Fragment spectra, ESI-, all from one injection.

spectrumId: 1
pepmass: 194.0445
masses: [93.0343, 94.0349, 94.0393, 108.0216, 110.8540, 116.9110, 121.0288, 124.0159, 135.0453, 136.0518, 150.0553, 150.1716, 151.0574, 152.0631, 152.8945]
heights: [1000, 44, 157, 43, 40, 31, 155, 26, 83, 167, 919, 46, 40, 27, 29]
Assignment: [M-H]- of C9H9NO4; best candidate, uncertain: Salicyluric acid, O=C(O)CNC(=O)c1ccccc1O. Eluted at 179 s. Energy setting: 15.
Structure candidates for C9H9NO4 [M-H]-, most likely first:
  0.53 Salicyluric acid, O=C(O)CNC(=O)c1ccccc1O
  0.05 4-Hydroxyhippuric acid, O=C(O)CNC(=O)c1ccc(O)cc1
  0.42 none of these
Peak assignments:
  93.0343 C6H5O-
  121.0288 C7H5O2- (loss of C2H3NO2)
  135.0453 C8H7O2- (loss of CHNO2)
  150.0553 C8H8NO2- (loss of CO2)

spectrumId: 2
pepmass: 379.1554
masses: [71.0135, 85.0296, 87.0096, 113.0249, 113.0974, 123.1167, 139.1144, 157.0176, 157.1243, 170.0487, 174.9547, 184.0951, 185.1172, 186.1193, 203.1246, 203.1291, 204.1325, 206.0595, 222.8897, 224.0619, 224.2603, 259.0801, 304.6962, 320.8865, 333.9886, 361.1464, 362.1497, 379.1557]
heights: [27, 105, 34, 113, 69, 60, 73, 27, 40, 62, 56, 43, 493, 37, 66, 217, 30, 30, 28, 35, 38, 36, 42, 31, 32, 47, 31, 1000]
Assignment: Losses from the precursor: C6H8O6 to 203.1246. Eluted at 185 s. Energy setting: 15.

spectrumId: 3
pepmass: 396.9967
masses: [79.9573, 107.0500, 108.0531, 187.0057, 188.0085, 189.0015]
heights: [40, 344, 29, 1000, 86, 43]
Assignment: Formula candidates: C14H9N2O10S- (score 0.09, explains 100%). Eluted at 174 s. Energy setting: 15.

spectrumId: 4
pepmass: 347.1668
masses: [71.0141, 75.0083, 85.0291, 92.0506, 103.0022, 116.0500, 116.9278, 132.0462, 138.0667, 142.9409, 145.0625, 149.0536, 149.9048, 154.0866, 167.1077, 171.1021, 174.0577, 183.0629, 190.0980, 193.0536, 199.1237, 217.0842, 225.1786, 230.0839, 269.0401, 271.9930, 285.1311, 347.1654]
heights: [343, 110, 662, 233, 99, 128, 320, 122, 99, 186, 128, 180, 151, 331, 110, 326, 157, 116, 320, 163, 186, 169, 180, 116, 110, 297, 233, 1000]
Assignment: No annotation. Eluted at 161 s. Energy setting: 15.

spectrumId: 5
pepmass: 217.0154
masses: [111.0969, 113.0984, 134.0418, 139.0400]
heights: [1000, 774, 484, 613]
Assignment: Ion formula C8H9O5S-; adduct and structure open. A better scan would help confirm this. Much of the strong signal is not assigned to this ion. Eluted at 184 s. Energy setting: 15.

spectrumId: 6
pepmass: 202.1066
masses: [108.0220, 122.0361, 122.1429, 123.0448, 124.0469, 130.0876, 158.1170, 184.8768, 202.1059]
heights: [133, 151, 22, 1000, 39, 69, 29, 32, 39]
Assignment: Ion formula probably C9H16NO4-. Eluted at 182 s. Energy setting: 15.
Peak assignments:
  123.0448 C7H7O2- (loss of C2H9NO2)
  130.0876 C6H12NO2- (loss of C3H4O2)

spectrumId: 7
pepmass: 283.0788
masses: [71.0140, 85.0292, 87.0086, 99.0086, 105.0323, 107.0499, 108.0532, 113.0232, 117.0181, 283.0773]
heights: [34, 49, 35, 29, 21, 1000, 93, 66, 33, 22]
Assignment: Not annotated. Eluted at 174 s. Energy setting: 15.

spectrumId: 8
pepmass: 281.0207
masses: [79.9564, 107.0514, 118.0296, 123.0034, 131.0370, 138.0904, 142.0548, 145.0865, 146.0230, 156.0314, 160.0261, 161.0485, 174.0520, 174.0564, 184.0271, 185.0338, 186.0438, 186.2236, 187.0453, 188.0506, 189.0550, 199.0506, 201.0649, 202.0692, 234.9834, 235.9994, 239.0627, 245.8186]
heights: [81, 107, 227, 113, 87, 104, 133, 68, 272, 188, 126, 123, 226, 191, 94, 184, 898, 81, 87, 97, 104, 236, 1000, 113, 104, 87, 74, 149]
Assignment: Losses from the precursor: SO3 to 201.0649. Eluted at 186 s. Energy setting: 15.

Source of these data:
MS platform: Waters SYNAPT G2-S
